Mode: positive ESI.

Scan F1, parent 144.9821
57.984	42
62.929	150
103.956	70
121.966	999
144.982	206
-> Likely inorganic or metal-containing ion. It comes off at 4.5 min.

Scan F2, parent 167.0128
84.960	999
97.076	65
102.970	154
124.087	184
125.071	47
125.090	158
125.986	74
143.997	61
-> Reads as calcium adduct ion (CaC5H7N2O2+). It comes off at 4.5 min.

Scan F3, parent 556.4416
87.044	52	C4H7O2+
89.060	999	C4H9O2+
133.086	728	C6H13O3+
177.112	151	C8H17O4+
-> Tentatively Octaethylene glycol monododecyl ether, CCCCCCCCCCCCOCCOCCOCCOCCOCCOCCOCCOCCO or a related isomer (C28H58O9, [M+NH4]+). It comes off at 4.6 min.
Chance of each structure for C28H58O9 [M+NH4]+: 0.41 Octaethylene glycol monododecyl ether, CCCCCCCCCCCCOCCOCCOCCOCCOCCOCCOCCOCCO; 0.59 none of these

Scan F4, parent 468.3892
71.086	46	C5H11+
89.060	999
133.086	824
177.112	159
239.150	61	C10H23O6+
283.175	159	C12H27O7+ loss of C12H27N
303.220	44
-> Likely formula C24H50O7 ([M+NH4]+, ion C24H54NO7+). It comes off at 4.6 min.
Chance of each structure for C24H50O7 [M+NH4]+: 0.09 Hexaethylene glycol monododecyl ether, CCCCCCCCCCCCOCCOCCOCCOCCOCCOCCO; 0.05 CCCCCCCCCCC(C)OCCOCCOCCOCCOCCOCCO (in silico); 0.04 CCCCCCCC(CCCC)OCCOCCOCCOCCOCCOCCO; 0.82 none of these

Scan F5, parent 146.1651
52.034	57
58.065	61	C3H8N+ loss of C4H12N2
58.897	57
72.081	999	C4H10N+ loss of C3H10N2
89.980	62
112.112	245
122.940	60
129.138	118	C7H17N2+ loss of NH3
-> Likely spermidine, NCCCCNCCCN or a close isomer (C7H19N3, [M+H]+). It comes off at 4.6 min.
Chance of each structure for C7H19N3 [M+H]+: 0.45 spermidine, NCCCCNCCCN; 0.55 none of these

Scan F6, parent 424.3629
57.070	65	C4H9+
89.060	999
112.896	74
133.086	749
134.019	165
177.112	120
195.123	111	C8H19O5+
239.149	285	C10H23O6+ loss of C12H27N
303.215	114
373.444	61
-> Likely Laureth-5, CCCCCCCCCCCCOCCOCCOCCOCCOCCO or a close isomer (C22H46O6, [M+NH4]+). Likely class: Organooxygen compounds. It comes off at 4.6 min.
Chance of each structure for C22H46O6 [M+NH4]+: 0.33 Laureth-5, CCCCCCCCCCCCOCCOCCOCCOCCOCCO; 0.06 CCCCCCCCCCC(C)OCCOCCOCCOCCOCCO; 0.61 none of these

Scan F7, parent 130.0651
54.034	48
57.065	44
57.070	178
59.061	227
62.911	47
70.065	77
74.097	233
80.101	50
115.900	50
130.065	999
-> Tentative composition C9H8N+. It comes off at 4.6 min.

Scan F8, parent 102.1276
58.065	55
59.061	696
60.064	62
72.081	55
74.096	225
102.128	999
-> Composition C6H16N+; not identified further. It comes off at 4.7 min.

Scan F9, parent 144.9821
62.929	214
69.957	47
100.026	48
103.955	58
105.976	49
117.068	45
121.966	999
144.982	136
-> Likely inorganic or metal-containing ion. It comes off at 4.7 min.

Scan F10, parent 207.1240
80.948	112
83.060	72	C4H7N2+ loss of C6H8N2O
124.087	132	C6H10N3+ loss of C4H5NO
148.087	125	C8H10N3+ loss of C2H5NO
165.114	999	C8H13N4+ loss of C2H2O
166.098	146	C8H12N3O+ loss of C2H3N
207.124	165	C10H15N4O+ (precursor)
-> Likely formula C10H14N4O ([M+H]+, ion C10H15N4O+). It comes off at 4.7 min.

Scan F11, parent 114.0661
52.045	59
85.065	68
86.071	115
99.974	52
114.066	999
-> Likely formula C4H7N3O ([M+H]+, ion C4H8N3O+). It comes off at 4.7 min.

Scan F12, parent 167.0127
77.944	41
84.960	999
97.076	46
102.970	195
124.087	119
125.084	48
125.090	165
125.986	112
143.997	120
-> Likely inorganic or metal-containing ion. It comes off at 4.7 min.

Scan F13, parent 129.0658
57.078	57
70.029	70	C3H4NO+ loss of C2H5NO
79.954	55
83.060	65	C4H7N2+ loss of CH2O2
84.081	78
87.055	999	C3H7N2O+ loss of C2H2O
96.011	69
96.855	64
112.112	133
-> Likely formula C5H8N2O2 ([M+H]+, ion C5H9N2O2+). It comes off at 4.7 min.

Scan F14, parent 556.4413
87.044	42	C4H7O2+
89.060	999	C4H9O2+
133.086	667	C6H13O3+
177.112	150	C8H17O4+
-> Tentatively Octaethylene glycol monododecyl ether, CCCCCCCCCCCCOCCOCCOCCOCCOCCOCCOCCOCCO or a related isomer (C28H58O9, [M+NH4]+). It comes off at 4.7 min.
Chance of each structure for C28H58O9 [M+NH4]+: 0.41 Octaethylene glycol monododecyl ether, CCCCCCCCCCCCOCCOCCOCCOCCOCCOCCOCCOCCO; 0.59 none of these

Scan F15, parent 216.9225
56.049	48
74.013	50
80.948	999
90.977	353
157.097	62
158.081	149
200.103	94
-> Reads as salt cluster ion (C2O2ClF3Na3+). It comes off at 4.7 min.

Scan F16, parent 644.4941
87.044	85	C4H7O2+
89.060	999	C4H9O2+
130.086	44
133.086	826	C6H13O3+
177.112	175	C8H17O4+
303.214	61
-> Likely formula C32H66O11 ([M+NH4]+, ion C32H70NO11+). It comes off at 4.8 min.
Chance of each structure for C32H66O11 [M+NH4]+: 0.20 CCCCCCCCCCCCOCCOCCOCCOCCOCCOCCOCCOCCOCCOCCO; 0.06 CC(C)CC(C)CC(CC(C)C)OCCOCCOCCOCCOCCOCCOCCOCCOCCOCCO; 0.04 CCCCCCCCCCC(C)OCCOCCOCCOCCOCCOCCOCCOCCOCCOCCO (in silico); 0.70 none of these

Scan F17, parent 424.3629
57.070	77	C4H9+
85.101	66	C6H13+
89.060	999
133.086	870
151.097	76	C6H15O4+
177.112	119
195.123	77	C8H19O5+
239.149	313	C10H23O6+ loss of C12H27N
266.792	62
303.211	112
-> Likely Laureth-5, CCCCCCCCCCCCOCCOCCOCCOCCOCCO or a close isomer (C22H46O6, [M+NH4]+). It comes off at 4.8 min.
Chance of each structure for C22H46O6 [M+NH4]+: 0.24 Laureth-5, CCCCCCCCCCCCOCCOCCOCCOCCOCCO; 0.17 CCCCCCCCCCC(C)OCCOCCOCCOCCOCCO; 0.09 CCCCCCCCCC(CC)OCCOCCOCCOCCOCCO; 0.04 CCCCCCCC(CCCC)OCCOCCOCCOCCOCCO; 0.46 none of these

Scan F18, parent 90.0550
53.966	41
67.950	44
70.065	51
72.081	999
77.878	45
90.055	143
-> Tentative composition C3H8NO2+. Some main peaks are unassigned, so the spectrum may be mixed. It comes off at 4.8 min.

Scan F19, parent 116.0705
60.045	203	C2H6NO+ loss of C3H4O
70.065	999	C4H8N+ loss of CH2O2
116.071	215	C5H10NO2+ (precursor)
-> Likely Proline, O=C(O)C1CCCN1 or a close isomer (C5H9NO2, [M+H]+). It comes off at 4.9 min.
Chance of each structure for C5H9NO2 [M+H]+: 0.42 Proline, O=C(O)C1CCCN1; 0.58 none of these

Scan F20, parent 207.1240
80.948	78
83.060	54	C4H7N2+ loss of C6H8N2O
124.087	133	C6H10N3+ loss of C4H5NO
148.087	144	C8H10N3+ loss of C2H5NO
165.114	999	C8H13N4+ loss of C2H2O
166.098	187	C8H12N3O+ loss of C2H3N
207.124	164	C10H15N4O+ (precursor)
-> Likely formula C10H14N4O ([M+H]+, ion C10H15N4O+). It comes off at 4.9 min.

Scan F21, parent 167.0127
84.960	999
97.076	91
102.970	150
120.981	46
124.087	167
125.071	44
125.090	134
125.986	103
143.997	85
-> Reads as calcium adduct ion (CaC5H7N2O2+). It comes off at 4.9 min.

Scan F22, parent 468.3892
85.101	48	C6H13+
89.060	999
133.086	757
177.112	169
239.149	66	C10H23O6+
283.175	154	C12H27O7+ loss of C12H27N
-> Likely formula C24H50O7 ([M+NH4]+, ion C24H54NO7+). Likely class: Organooxygen compounds. It comes off at 4.9 min.
Chance of each structure for C24H50O7 [M+NH4]+: 0.21 Hexaethylene glycol monododecyl ether, CCCCCCCCCCCCOCCOCCOCCOCCOCCOCCO; 0.05 CCCCCCCCCCC(C)OCCOCCOCCOCCOCCOCCO (in silico); 0.74 none of these

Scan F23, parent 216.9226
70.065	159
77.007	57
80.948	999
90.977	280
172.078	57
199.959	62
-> Likely inorganic or metal-containing ion. It comes off at 4.9 min.

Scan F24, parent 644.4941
87.044	68	C4H7O2+
89.060	999	C4H9O2+
107.070	44	C4H11O3+
133.086	799	C6H13O3+
177.112	148	C8H17O4+
303.215	67
-> Likely formula C32H66O11 ([M+NH4]+, ion C32H70NO11+). Likely class: Organooxygen compounds. It comes off at 4.9 min.
Chance of each structure for C32H66O11 [M+NH4]+: 0.20 CCCCCCCCCCCCOCCOCCOCCOCCOCCOCCOCCOCCOCCOCCO; 0.06 CC(C)CC(C)CC(CC(C)C)OCCOCCOCCOCCOCCOCCOCCOCCOCCOCCO; 0.04 CCCCCCCCCCC(C)OCCOCCOCCOCCOCCOCCOCCOCCOCCOCCO (in silico); 0.70 none of these

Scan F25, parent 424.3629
89.060	999
98.963	47
115.987	48
133.086	624
151.097	70	C6H15O4+
177.112	103
195.123	65	C8H19O5+
237.092	48
239.149	321	C10H23O6+ loss of C12H27N
303.221	98
-> Likely Laureth-5, CCCCCCCCCCCCOCCOCCOCCOCCOCCO or a close isomer (C22H46O6, [M+NH4]+). Likely class: Organooxygen compounds. It comes off at 4.9 min.
Chance of each structure for C22H46O6 [M+NH4]+: 0.24 Laureth-5, CCCCCCCCCCCCOCCOCCOCCOCCOCCO; 0.17 CCCCCCCCCCC(C)OCCOCCOCCOCCOCCO; 0.09 CCCCCCCCCC(CC)OCCOCCOCCOCCOCCO; 0.04 CCCCCCCC(CCCC)OCCOCCOCCOCCOCCO; 0.46 none of these

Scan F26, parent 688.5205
76.958	50
81.085	45
87.044	70	C4H7O2+
89.060	999	C4H9O2+
97.039	51
133.086	640	C6H13O3+
161.043	50
177.112	150	C8H17O4+
303.216	50	C16H31O5+
427.682	47
-> Likely formula C34H70O12 ([M+NH4]+, ion C34H74NO12+). It comes off at 5.0 min.
Chance of each structure for C34H70O12 [M+NH4]+: 0.19 CCCCCCCCCCCCOCCOCCOCCOCCOCCOCCOCCOCCOCCOCCOCCO; 0.04 CCCCCCCCCCC(C)OCCOCCOCCOCCOCCOCCOCCOCCOCCOCCOCCO (in silico); 0.77 none of these

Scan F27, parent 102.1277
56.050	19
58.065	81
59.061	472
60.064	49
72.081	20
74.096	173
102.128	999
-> Composition C6H16N+; not identified further. It comes off at 5.0 min.

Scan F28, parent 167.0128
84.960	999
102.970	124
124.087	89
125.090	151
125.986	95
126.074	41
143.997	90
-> Likely inorganic or metal-containing ion. It comes off at 5.0 min.

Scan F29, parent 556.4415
89.060	999	C4H9O2+
133.086	651	C6H13O3+
177.112	186	C8H17O4+
303.217	66	C16H31O5+
-> Tentatively Octaethylene glycol monododecyl ether, CCCCCCCCCCCCOCCOCCOCCOCCOCCOCCOCCOCCO or a related isomer (C28H58O9, [M+NH4]+). It comes off at 5.0 min.
Chance of each structure for C28H58O9 [M+NH4]+: 0.41 Octaethylene glycol monododecyl ether, CCCCCCCCCCCCOCCOCCOCCOCCOCCOCCOCCOCCO; 0.59 none of these

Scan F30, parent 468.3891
89.060	999
133.086	722
177.112	143
283.175	153	C12H27O7+ loss of C12H27N
-> Likely formula C24H50O7 ([M+NH4]+, ion C24H54NO7+). It comes off at 5.1 min.
Chance of each structure for C24H50O7 [M+NH4]+: 0.09 Hexaethylene glycol monododecyl ether, CCCCCCCCCCCCOCCOCCOCCOCCOCCOCCO; 0.05 CCCCCCCCCCC(C)OCCOCCOCCOCCOCCOCCO (in silico); 0.04 CCCCCCCC(CCCC)OCCOCCOCCOCCOCCOCCO; 0.82 none of these

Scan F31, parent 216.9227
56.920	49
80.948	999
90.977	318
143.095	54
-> Likely inorganic or metal-containing ion. It comes off at 5.1 min.

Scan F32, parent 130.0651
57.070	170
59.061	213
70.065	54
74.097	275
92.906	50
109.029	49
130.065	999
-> Tentative composition C9H8N+. It comes off at 5.1 min.

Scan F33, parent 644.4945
87.044	42	C4H7O2+
89.060	999	C4H9O2+
133.086	629	C6H13O3+
177.112	123	C8H17O4+
-> Likely formula C32H66O11 ([M+NH4]+, ion C32H70NO11+). Likely class: Organooxygen compounds. It comes off at 5.1 min.
Chance of each structure for C32H66O11 [M+NH4]+: 0.20 CCCCCCCCCCCCOCCOCCOCCOCCOCCOCCOCCOCCOCCOCCO; 0.06 CC(C)CC(C)CC(CC(C)C)OCCOCCOCCOCCOCCOCCOCCOCCOCCOCCO; 0.04 CCCCCCCCCCC(C)OCCOCCOCCOCCOCCOCCOCCOCCOCCOCCO (in silico); 0.70 none of these

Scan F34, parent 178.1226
58.065	106	C3H8N+ loss of C8H8O
65.978	50
88.022	78
100.051	53
102.988	58
119.049	289	C8H7O+ loss of C3H9N
160.959	53
178.123	999	C11H16NO+ (precursor)
-> Likely formula C11H15NO ([M+H]+, ion C11H16NO+). A better scan would help confirm this. It comes off at 5.1 min.

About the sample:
Source: Komagataella phaffii
Mass spectrometer: Q Exactive HF
Study design: HILIC LC-MS/MS metabolomics of the yeast Komagataella phaffii, acquired in positive ion mode on a Q Exactive HF. The dataset holds a single run, so it supports no group comparison.
Method: HILIC BEH Amide, positive mode, ddMS2, Q Exactive HF
Carbon isotope: 12C (unlabelled)
Study: Komagataella phaffii metabolites BEH Amide 10mM HCOONH4 15min
Tags: yeast, HILIC, metabolites
MassIVE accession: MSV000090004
